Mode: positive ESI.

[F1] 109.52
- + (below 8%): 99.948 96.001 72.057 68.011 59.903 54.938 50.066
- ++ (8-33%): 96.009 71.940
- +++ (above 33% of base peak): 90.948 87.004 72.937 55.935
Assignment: Reads as inorganic or metal-containing ion. Observed at 15.9 min.

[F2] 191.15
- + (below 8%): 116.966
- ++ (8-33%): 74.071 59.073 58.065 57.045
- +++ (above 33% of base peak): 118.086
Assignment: Low-mass fragments fit 118.086 C5H12NO2+, 74.071 C2H8N3+, 58.065 C3H8N+, 57.045 C2H5N2+. Observed at 15.9 min.

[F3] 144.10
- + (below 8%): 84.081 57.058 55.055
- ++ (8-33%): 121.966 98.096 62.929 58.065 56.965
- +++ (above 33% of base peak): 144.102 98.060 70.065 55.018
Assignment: Low-mass fragments fit 98.096 C6H12N+, 98.060 C5H8NO+, 70.065 C4H8N+. Possible markers: 70.065 (proline immonium). Observed at 15.9 min.

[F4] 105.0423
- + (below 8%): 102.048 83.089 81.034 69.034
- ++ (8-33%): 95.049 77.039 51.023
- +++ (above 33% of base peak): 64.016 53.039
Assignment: Low-mass fragments fit 53.039 C4H5+, 51.023 C4H3+. Observed at 15.9 min.

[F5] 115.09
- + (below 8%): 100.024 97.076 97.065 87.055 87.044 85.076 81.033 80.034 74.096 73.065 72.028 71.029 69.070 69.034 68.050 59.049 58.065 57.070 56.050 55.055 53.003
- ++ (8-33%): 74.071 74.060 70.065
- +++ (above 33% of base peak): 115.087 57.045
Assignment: Unassigned. Observed at 16.0 min.

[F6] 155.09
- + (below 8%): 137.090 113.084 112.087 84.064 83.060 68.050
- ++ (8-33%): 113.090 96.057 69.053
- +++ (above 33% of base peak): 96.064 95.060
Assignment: Not annotated. Observed at 16.0 min.

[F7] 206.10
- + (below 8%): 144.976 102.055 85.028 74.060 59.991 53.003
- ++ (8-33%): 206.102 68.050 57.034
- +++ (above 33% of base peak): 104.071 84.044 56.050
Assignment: Low-mass fragments fit 68.050 C4H6N+, 56.050 C3H6N+. Observed at 16.0 min.

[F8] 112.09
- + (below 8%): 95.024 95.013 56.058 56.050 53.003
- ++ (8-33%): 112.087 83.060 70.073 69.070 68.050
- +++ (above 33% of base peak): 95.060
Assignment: Low-mass fragments fit 69.070 C5H9+. Observed at 16.0 min.

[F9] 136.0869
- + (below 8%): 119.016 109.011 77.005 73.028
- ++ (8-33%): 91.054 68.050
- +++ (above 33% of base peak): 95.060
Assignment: Low-mass fragments fit 95.060 C5H7N2+, 91.054 C7H7+, 68.050 C4H6N+. Observed at 16.1 min.

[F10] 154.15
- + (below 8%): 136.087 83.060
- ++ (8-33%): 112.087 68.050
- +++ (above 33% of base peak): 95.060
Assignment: Unassigned. Observed at 16.1 min.

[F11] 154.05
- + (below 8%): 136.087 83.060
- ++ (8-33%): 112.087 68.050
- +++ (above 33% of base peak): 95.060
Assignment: Low-mass fragments fit 68.050 C4H6N+. Observed at 16.1 min.

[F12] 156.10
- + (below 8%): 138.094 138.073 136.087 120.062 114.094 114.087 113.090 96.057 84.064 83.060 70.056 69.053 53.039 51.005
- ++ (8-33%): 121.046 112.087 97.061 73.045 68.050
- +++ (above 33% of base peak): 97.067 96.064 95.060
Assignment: Low-mass fragments fit 112.087 C5H10N3+, 95.060 C5H7N2+, 83.060 C4H7N2+. Observed at 16.1 min.

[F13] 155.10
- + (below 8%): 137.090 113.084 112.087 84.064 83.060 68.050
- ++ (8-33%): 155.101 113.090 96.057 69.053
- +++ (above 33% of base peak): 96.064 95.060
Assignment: Unknown. Observed at 16.2 min.

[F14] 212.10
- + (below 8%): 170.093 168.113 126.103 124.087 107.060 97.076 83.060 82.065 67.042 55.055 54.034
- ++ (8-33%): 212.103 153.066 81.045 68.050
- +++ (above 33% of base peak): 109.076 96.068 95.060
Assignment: Low-mass fragments fit 170.093 C7H12N3O2+, 97.076 C5H9N2+, 83.060 C4H7N2+, 68.050 C4H6N+. Observed at 16.2 min.

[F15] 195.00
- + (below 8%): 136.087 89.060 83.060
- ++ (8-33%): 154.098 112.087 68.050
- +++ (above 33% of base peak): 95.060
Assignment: Unassigned. Observed at 16.2 min.

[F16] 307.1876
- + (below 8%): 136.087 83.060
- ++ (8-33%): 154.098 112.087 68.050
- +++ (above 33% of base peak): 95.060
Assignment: Low-mass fragments fit 154.098 C7H12N3O+, 136.087 C7H10N3+, 112.087 C5H10N3+, 95.060 C5H7N2+, 83.060 C4H7N2+, 68.050 C4H6N+. Observed at 16.3 min.

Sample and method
Instrument: Q Exactive
Material: metabolite standard mixture 2 (amino acids, organic acids, sugars, lactones, carnitine, choline)
Method: MS/MS fragmentation, positive mode
Run type: standard
Data set: Glasgow Polyomics Metabolite Standards (mainly amino acid, sugar, nucleotide, and TCA cycle metabolism) measured with pHILIC and HILIC gradients
